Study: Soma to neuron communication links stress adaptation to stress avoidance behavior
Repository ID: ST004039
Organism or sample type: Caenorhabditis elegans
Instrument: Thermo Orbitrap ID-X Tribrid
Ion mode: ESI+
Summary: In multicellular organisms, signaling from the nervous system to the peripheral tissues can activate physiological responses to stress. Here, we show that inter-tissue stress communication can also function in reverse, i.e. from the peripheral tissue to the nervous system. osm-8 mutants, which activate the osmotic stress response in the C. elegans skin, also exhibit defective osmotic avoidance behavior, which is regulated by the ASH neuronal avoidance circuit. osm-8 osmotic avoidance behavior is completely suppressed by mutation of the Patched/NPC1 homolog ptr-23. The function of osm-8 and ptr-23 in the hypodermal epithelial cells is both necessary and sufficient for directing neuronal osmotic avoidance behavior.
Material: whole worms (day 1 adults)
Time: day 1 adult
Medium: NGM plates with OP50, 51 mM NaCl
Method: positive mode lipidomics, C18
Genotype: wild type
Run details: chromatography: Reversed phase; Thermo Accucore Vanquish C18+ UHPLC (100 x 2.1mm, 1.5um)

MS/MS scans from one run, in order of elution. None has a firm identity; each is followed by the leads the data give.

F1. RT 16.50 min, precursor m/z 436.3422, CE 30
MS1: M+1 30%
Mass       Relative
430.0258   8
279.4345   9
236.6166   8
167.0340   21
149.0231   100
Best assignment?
Composition C26H46NO4+; not identified further. Class: Benzene and substituted derivatives. Confidence 0.95.
Ranked candidates for C26H42O4 [M+NH4]+: Dinonyl phthalate, CCCCCCCCCOC(=O)c1ccccc1C(=O)OCCCCCCCCC (0.18); 2-octadecoxycarbonylbenzoic acid, CCCCCCCCCCCCCCCCCCOC(=O)c1ccccc1C(=O)O (0.06); Octyl decyl phthalate, CCCCCCCCCCOC(=O)c1ccccc1C(=O)OCCCCCCCC (0.04); none of these (0.72)
Peaks: 149.0231 C8H5O3+; 167.0340 C8H7O4+

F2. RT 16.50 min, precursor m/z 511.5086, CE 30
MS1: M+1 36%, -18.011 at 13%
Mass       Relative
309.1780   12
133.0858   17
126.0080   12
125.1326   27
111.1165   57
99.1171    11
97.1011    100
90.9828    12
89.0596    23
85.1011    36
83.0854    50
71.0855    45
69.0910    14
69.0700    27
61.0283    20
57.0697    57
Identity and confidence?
Likely formula C33H66O3 ([M+H]+, ion C33H67O3+). Confidence 0.77.
Peaks: 57.0697 C4H9+; 61.0283 C2H5O2+; 69.0700 C5H9+; 71.0855 C5H11+; 83.0854 C6H11+; 85.1011 C6H13+; 97.1011 C7H13+; 99.1171 C7H15+; 111.1165 C8H15+; 125.1326 C9H17+

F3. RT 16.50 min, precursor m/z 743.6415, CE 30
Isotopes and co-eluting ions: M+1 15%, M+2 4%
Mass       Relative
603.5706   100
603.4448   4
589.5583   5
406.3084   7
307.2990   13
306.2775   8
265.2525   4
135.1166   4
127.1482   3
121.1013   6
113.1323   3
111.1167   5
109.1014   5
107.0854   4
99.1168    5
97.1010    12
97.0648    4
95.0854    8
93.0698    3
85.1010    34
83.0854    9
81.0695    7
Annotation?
Low-mass fragments fit 121.1013 C9H13+, 111.1167 C8H15+, 109.1014 C8H13+, 99.1168 C7H15+, 97.1010 C7H13+, 95.0854 C7H11+, 85.1010 C6H13+, 83.0854 C6H11+, 81.0695 C6H9+. Tentative formulas, best first: C43H88N2O5P+, score 0.18.

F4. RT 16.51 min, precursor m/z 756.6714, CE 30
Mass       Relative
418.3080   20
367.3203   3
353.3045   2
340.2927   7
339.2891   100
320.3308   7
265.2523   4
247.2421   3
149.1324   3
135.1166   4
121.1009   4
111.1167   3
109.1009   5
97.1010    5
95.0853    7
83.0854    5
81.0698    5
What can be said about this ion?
Tentative formulas, best first: C45H90NO7+, score 0.88. Assuming C45H90NO7+: assigned ions: 339.2891 C21H39O3+, 320.3308 C22H42N+, 135.1166 C10H15+, 109.1009 C8H13+, 97.1010 C7H13+, 95.0853 C7H11+, 83.0854 C6H11+, 81.0698 C6H9+. The spectrum may be mixed.

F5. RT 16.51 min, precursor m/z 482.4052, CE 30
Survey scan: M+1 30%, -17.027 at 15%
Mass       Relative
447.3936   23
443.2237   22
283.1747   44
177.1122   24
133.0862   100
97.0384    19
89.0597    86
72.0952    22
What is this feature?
Tentatively CCCCCCCCCCCCCOCCOCCOCCOCCOCCOCCO or a related isomer (C25H52O7, [M+NH4]+). Class: Organooxygen compounds. Confidence 0.52.
Ranked candidates for C25H52O7 [M+NH4]+: CCCCCCCCCCCCCOCCOCCOCCOCCOCCOCCO (0.44); none of these (0.56)
Peaks: 283.1747 C12H27O7+ (C13H29N lost)

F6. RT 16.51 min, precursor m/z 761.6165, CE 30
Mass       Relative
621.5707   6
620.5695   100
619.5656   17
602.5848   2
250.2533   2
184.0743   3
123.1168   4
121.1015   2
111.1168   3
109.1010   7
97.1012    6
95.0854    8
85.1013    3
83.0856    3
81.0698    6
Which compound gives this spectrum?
Ion formula probably C42H86N2O7P+. The spectrum may be mixed.

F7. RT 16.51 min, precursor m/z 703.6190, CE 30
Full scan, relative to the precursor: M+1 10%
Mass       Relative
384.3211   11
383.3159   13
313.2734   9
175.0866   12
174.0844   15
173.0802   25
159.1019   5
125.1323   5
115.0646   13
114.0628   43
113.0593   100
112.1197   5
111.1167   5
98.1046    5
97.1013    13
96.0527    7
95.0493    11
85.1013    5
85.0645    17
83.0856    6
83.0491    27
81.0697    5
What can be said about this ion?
Low-mass fragments fit 113.0593 C6H9O2+, 111.1167 C8H15+, 97.1013 C7H13+, 95.0493 C6H7O+, 85.1013 C6H13+, 85.0645 C5H9O+, 83.0856 C6H11+, 83.0491 C5H7O+.

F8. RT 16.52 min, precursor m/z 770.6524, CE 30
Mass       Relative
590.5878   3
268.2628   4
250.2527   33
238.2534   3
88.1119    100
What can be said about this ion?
Probably HexCer 39:1;O2, C45H87NO8, as [M+H]+. Confidence 0.89. The spectrum may be mixed.
Peaks: 88.1119 C5H14N+; 250.2527 C17H32N+

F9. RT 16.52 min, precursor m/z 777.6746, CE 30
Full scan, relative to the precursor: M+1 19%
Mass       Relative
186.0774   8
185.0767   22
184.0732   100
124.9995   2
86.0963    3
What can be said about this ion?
[M+H]+ of SM 39:0;O2, C44H91N2O6P. What was isolated is the M+2 isotope of that ion. Confidence 0.91.

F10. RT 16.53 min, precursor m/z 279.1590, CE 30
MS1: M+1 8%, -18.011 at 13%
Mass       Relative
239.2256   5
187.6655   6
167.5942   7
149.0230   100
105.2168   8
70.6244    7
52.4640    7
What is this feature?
Composition C16H23O4+; not identified further. Class: Benzene and substituted derivatives. A better scan would help confirm this. Confidence 0.98.
Ranked candidates for C16H22O4 [M+H]+: Dibutyl phthalate, CCCCOC(=O)c1ccccc1C(=O)OCCCC (0.23); Diisobutyl phthalate, CC(C)COC(=O)c1ccccc1C(=O)OCC(C)C (0.04); Octyl hydrogen phthalate, CCCCCCCCOC(=O)c1ccccc1C(=O)O (0.03); none of these (0.70)
Peaks: 149.0230 C8H5O3+ (C8H18O lost)

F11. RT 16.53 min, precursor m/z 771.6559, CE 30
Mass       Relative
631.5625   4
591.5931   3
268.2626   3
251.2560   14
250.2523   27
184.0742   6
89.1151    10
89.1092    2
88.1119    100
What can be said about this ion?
Probably HexCer 39:1;O2, C45H87NO8, as [M+H]+. What was isolated is the M+1 isotope of that ion. Confidence 0.82. The spectrum may be mixed.

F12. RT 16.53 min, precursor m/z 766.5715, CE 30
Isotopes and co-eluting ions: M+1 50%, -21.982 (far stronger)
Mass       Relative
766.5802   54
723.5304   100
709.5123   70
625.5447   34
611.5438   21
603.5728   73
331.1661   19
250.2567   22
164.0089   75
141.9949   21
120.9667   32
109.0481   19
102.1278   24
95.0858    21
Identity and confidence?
Low-mass fragments fit 102.1278 C6H16N+, 95.0858 C7H11+.

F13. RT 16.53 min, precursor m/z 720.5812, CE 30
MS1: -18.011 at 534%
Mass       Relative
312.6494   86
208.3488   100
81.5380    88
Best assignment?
Ion formula probably C40H81NO7P+. What was isolated is the M+2 isotope of that ion.

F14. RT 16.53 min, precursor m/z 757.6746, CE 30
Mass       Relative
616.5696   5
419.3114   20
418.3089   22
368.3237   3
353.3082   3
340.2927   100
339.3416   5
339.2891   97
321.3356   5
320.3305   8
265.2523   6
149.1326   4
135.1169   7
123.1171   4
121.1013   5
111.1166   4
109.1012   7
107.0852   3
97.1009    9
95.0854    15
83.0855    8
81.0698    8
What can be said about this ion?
Reads as siloxane background ion. A better scan would help confirm this. Confidence 0.93. The spectrum may be mixed.

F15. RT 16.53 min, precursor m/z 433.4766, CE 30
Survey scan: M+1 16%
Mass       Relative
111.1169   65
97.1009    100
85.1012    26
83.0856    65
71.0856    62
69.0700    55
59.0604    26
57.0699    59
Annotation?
Ion formula probably C31H61+. A better scan would help confirm this. Confidence 0.70.
Peaks: 57.0699 C4H9+; 69.0700 C5H9+; 71.0856 C5H11+; 83.0856 C6H11+; 85.1012 C6H13+; 97.1009 C7H13+; 111.1169 C8H15+
